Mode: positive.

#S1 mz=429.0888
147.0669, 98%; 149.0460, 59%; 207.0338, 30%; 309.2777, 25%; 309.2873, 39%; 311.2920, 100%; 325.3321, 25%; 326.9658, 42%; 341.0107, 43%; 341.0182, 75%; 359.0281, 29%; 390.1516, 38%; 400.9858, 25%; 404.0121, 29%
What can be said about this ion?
Small ions: 147.0669 C7H7N4+. No confident formula. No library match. The spectrum may be mixed. Retention time: 51 s. CE 15.

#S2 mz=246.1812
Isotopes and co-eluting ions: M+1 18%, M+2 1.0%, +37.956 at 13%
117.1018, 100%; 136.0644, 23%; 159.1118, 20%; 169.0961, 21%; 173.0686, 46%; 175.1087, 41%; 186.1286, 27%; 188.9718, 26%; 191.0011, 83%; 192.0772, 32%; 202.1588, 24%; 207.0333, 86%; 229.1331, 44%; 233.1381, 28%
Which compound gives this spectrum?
No confident formula. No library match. Retention time: 65 s. CE 15.

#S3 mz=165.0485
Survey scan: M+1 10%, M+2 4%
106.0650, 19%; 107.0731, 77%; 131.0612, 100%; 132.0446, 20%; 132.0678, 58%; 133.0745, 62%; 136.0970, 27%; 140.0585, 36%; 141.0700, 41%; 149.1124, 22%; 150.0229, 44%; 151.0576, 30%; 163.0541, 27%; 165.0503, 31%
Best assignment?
Best ion formula, uncertain: C8H9N2S+. Retention time: 93 s. CE 15.

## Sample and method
Instrument: Waters SYNAPT G2-S
